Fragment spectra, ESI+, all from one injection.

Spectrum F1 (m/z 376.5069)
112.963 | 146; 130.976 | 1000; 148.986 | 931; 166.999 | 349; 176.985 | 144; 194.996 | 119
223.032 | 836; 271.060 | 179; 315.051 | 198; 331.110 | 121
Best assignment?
Likely inorganic or metal-containing ion. A better scan would help confirm this. Elutes at 576 s.

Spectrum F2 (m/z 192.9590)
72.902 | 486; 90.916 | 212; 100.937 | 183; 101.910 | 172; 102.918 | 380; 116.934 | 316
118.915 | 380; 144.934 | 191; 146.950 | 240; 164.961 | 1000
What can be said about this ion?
Likely inorganic or metal-containing ion. Elutes at 577 s.

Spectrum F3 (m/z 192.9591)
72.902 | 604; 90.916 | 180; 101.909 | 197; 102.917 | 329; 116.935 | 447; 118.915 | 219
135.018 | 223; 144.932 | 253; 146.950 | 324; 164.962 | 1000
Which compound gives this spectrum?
Likely inorganic or metal-containing ion. Elutes at 578 s.

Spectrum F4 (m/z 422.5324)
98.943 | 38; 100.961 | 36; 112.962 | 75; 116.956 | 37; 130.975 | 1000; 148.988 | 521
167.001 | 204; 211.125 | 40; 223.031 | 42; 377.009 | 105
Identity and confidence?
Likely inorganic or metal-containing ion. Elutes at 579 s.

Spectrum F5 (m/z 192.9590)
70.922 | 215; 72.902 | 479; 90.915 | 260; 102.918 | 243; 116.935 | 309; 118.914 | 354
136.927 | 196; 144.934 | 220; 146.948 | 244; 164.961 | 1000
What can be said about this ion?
Likely inorganic or metal-containing ion. Elutes at 579 s.

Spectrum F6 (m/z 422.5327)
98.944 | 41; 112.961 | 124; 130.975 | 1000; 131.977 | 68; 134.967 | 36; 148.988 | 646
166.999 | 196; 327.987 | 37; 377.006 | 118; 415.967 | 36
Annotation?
Likely inorganic or metal-containing ion. Elutes at 580 s.

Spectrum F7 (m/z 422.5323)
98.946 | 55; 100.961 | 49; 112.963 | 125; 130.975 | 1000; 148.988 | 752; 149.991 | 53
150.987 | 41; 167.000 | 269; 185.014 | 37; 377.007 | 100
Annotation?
Likely inorganic or metal-containing ion. Elutes at 581 s.

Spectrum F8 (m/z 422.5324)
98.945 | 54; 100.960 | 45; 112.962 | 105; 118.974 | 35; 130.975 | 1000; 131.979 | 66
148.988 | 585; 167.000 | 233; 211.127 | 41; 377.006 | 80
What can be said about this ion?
Likely inorganic or metal-containing ion. Elutes at 583 s.

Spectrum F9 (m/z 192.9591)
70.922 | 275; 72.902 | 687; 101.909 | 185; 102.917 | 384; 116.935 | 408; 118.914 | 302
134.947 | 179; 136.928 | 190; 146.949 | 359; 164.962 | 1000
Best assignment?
Likely inorganic or metal-containing ion. Elutes at 583 s.

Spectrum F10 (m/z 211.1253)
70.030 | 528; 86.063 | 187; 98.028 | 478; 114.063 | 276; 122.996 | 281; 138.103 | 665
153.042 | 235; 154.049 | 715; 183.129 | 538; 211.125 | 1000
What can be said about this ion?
Mass differences fit CO to 183.129. Formula: undetermined. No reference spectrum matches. Elutes at 583 s.

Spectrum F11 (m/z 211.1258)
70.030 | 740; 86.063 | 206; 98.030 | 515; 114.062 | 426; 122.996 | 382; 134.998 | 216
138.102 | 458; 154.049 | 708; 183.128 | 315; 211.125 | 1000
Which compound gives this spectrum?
Formula: undetermined. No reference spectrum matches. Elutes at 586 s.

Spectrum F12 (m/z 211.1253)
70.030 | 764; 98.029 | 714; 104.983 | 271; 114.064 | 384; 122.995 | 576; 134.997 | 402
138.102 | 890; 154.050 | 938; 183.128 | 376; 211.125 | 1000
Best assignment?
Formula: undetermined. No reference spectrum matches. Elutes at 589 s.

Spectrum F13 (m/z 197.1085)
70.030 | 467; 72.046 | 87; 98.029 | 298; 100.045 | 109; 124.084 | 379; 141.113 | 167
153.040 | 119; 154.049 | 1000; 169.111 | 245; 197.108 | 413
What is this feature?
Likely inorganic or metal-containing ion. A better scan would help confirm this. Elutes at 589 s.

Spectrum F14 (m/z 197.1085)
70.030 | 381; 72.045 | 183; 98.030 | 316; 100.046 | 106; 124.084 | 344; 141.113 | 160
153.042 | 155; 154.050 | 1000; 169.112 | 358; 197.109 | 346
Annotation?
Likely inorganic or metal-containing ion. A better scan would help confirm this. Elutes at 591 s.

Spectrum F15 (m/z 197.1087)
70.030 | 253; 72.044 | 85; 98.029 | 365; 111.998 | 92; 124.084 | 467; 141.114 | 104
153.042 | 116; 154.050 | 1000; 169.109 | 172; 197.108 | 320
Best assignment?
Formula: undetermined. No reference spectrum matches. Elutes at 593 s.

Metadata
Species: Roseomonas sp.
Instrument: impact HD
Sample metadata: material: culture extract of skin isolate; setting: human skin isolate; extract: SPE HLB, 100% MeOH elution; medium: TSB
Dataset: Human Skin Microbiome Isolates
MassIVE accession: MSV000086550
